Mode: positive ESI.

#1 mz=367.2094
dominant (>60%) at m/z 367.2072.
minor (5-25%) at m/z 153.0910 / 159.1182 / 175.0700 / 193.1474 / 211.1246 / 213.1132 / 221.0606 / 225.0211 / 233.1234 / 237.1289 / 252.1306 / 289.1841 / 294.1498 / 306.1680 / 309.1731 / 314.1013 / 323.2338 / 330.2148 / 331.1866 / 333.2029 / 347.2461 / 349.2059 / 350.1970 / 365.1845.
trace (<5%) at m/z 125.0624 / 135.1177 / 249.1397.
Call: Ion formula probably C18H32NaO6+. This spectrum alone may not be enough to confirm it. Retention 141 s.

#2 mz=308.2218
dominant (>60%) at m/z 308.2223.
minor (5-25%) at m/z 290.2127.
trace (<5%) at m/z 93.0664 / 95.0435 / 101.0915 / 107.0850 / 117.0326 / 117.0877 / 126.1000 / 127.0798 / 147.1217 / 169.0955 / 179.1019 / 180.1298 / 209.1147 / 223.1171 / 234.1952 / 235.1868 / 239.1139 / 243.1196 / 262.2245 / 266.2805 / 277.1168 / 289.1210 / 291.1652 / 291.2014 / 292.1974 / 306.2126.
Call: Fragment formulas: 290.2127 C18H28NO2+, 117.0326 C8H5O+, 107.0850 C8H11+. Ion formula C18H30NO3+; adduct and structure open. Retention 142 s.

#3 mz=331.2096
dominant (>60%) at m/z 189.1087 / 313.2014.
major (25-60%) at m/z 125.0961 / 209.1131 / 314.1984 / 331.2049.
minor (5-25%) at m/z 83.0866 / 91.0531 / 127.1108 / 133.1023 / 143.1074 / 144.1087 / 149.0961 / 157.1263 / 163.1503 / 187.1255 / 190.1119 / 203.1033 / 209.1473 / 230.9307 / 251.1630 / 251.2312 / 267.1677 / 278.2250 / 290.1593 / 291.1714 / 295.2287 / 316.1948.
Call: Fragments with one fitting formula: 133.1023 C10H13+, 83.0866 C6H11+. Retention 152 s.

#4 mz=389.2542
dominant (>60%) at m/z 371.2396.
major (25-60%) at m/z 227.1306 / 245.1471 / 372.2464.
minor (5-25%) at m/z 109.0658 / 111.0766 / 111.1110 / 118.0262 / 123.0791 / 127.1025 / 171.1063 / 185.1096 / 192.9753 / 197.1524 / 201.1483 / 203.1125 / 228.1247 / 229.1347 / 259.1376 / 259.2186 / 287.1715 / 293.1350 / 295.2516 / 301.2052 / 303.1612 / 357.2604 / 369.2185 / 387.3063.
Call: Fragments with one fitting formula: 109.0658 C7H9O+. Retention 159 s.

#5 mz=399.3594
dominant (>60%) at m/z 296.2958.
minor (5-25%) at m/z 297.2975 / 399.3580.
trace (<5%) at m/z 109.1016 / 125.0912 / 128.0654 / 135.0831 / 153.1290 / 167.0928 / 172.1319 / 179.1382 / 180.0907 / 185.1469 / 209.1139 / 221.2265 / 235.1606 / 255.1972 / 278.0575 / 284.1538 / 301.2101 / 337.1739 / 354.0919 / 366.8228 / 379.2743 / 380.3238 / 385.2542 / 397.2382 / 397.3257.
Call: [M+H]+ of C23H46N2O3; probably pendecamaine, CCCCCCCCCCCCCCCC(=O)NCCC[N+](C)(C)CC(=O)[O-] or a near isomer. Class: Carboxylic acids and derivatives. A better scan would help confirm this. Retention 162 s.
Candidates for C23H46N2O3 [M+H]+, with the chance of each: pendecamaine, CCCCCCCCCCCCCCCC(=O)NCCC[N+](C)(C)CC(=O)[O-] 0.76 | none of these 0.24

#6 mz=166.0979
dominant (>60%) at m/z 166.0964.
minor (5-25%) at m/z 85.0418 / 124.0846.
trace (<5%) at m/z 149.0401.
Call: Ion formula probably C8H12N3O+. A better scan would help confirm this. Retention 162 s.

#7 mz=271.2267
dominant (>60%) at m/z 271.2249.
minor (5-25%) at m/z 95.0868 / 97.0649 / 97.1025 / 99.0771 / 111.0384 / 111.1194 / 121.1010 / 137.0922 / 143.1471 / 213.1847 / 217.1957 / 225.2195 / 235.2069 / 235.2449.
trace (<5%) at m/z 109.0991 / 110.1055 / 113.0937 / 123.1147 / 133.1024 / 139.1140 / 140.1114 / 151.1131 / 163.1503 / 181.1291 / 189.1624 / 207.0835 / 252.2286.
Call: Main product ions: 235.2069 C16H27O+, 217.1957 C16H25+, 121.1010 C9H13+. Ion formula C16H31O3+; adduct and structure open. Retention 164 s.

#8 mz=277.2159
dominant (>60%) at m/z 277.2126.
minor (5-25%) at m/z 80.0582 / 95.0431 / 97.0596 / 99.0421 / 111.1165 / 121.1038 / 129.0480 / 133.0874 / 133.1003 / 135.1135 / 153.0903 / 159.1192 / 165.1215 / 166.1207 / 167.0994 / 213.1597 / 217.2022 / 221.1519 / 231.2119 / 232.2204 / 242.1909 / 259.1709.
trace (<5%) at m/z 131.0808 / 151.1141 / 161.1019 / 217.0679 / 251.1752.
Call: Neutral losses: CH2O2 to 231.2119, C4H8 to 221.1519. Fragments with one fitting formula: 111.1165 C8H15+. Retention 167 s.

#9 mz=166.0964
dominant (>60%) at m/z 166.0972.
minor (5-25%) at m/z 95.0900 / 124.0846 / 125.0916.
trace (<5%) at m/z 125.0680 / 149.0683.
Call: Ion formula probably C8H12N3O+. A better scan would help confirm this. Retention 173 s.

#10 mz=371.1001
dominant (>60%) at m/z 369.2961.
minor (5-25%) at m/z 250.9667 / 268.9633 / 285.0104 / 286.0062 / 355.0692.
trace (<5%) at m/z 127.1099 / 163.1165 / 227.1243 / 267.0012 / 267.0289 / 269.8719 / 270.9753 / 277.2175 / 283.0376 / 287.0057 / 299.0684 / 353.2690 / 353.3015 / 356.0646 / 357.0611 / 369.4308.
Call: Reads as siloxane background ion. A better scan would help confirm this. Retention 186 s.

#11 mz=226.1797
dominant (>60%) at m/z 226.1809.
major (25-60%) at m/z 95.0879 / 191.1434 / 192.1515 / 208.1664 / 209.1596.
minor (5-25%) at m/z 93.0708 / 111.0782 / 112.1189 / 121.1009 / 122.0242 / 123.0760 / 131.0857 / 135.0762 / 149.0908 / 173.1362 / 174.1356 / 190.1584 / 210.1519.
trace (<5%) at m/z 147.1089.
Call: Peaks explained: 191.1434 C13H19O+, 190.1584 C13H20N+, 131.0857 C10H11+, 93.0708 C7H9+. Ion C13H24NO2+, likely [M+H]+ of C13H23NO2; structure open. Retention 187 s.

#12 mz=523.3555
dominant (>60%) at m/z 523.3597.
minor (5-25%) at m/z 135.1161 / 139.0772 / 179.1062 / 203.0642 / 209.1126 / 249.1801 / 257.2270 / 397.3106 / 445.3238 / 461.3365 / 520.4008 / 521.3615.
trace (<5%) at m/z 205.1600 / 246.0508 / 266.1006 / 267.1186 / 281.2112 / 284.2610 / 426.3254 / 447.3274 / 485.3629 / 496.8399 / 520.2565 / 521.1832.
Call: Ion formula probably C28H52NaO7+. A better scan would help confirm this. Retention 190 s.

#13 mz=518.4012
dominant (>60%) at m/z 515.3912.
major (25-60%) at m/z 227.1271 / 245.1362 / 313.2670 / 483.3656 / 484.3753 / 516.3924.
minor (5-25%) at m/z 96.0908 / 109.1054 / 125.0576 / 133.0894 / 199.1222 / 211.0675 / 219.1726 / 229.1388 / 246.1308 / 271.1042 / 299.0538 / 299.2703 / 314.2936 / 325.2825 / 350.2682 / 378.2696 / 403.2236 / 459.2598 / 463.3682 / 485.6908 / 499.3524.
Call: Ion formula probably C28H56NO7+. A better scan would help confirm this. Retention 190 s.

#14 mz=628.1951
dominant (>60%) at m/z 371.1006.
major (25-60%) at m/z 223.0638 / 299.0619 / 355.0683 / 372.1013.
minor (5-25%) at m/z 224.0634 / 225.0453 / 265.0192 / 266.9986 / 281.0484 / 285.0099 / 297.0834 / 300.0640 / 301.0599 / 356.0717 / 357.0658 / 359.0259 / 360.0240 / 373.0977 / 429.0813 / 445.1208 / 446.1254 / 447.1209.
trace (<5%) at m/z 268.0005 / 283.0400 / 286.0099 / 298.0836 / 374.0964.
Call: Reads as siloxane background ion. A better scan would help confirm this. Retention 194 s.

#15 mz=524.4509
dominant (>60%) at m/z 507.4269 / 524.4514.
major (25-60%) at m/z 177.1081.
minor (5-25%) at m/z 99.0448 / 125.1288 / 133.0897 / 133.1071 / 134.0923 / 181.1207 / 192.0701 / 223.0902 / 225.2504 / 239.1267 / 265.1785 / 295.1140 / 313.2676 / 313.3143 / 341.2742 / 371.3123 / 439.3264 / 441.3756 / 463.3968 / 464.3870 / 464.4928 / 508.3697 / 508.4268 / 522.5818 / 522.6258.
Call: Neutral losses: NH3 to 507.4269. Fragments with one fitting formula: 99.0448 C5H7O2+. Retention 198 s.

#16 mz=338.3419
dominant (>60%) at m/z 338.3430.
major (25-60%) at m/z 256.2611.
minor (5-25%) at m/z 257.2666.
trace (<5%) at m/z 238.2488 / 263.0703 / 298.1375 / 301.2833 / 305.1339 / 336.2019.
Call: Ion formula C22H44NO+; adduct and structure open. A better scan would help confirm this. Retention 205 s.

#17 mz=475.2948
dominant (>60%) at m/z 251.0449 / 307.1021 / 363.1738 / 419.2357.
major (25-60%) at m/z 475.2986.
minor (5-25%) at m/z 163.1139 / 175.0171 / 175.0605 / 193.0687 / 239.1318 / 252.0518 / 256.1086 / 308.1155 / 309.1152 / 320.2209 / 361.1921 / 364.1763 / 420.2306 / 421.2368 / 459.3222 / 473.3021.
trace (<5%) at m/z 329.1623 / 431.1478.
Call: Fragment formulas: 419.2357 C24H36O4P+, 363.1738 C20H28O4P+, 361.1921 C21H30O3P+, 251.0449 C12H12O4P+. Ion C28H44O4P+, likely [M+H]+ of C28H43O4P; structure open. Class: Organic phosphoric acids and derivatives. Retention 205 s.
Candidates for C28H43O4P [M+H]+, with the chance of each: bis(2,4-ditert-butylphenyl) hydrogen phosphate, CC(C)(C)c1ccc(OP(=O)(O)Oc2ccc(C(C)(C)C)cc2C(C)(C)C)c(C(C)(C)C)c1 0.30 | bis(2,6-ditert-butylphenyl) hydrogen phosphate, CC(C)(C)c1cccc(C(C)(C)C)c1OP(=O)(O)Oc1c(C(C)(C)C)cccc1C(C)(C)C 0.07 | CC(C)(C)CC(C)(C)c1ccc(OP(=O)(O)Oc2ccc(C(C)(C)CC(C)(C)C)cc2)cc1 0.04 | bis(3,5-ditert-butylphenyl) hydrogen phosphate, CC(C)(C)c1cc(OP(=O)(O)Oc2cc(C(C)(C)C)cc(C(C)(C)C)c2)cc(C(C)(C)C)c1 0.03 | none of these 0.56

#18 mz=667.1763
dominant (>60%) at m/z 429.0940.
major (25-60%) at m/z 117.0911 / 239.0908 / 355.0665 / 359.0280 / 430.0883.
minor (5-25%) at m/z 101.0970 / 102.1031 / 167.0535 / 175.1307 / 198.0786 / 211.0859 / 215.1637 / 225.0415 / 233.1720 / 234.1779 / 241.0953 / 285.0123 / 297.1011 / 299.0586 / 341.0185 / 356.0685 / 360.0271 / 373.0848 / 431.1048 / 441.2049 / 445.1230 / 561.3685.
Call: Fragments with one fitting formula: 102.1031 C4H12N3+, 101.0970 C6H13O+. Retention 208 s.

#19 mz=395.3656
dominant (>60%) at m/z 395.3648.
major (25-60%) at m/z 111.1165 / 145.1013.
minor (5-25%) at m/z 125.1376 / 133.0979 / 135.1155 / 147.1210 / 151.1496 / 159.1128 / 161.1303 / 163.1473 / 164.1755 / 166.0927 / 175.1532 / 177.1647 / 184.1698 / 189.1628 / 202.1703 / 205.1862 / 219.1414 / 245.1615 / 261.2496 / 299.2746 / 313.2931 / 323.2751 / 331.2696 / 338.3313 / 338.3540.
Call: Formula candidates: C24H47N2O2+ 0.11. Fragments with one fitting formula: 145.1013 C11H13+, 111.1165 C8H15+. Retention 214 s.

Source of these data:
Acquired on: maXis
Run type: blank
Dataset: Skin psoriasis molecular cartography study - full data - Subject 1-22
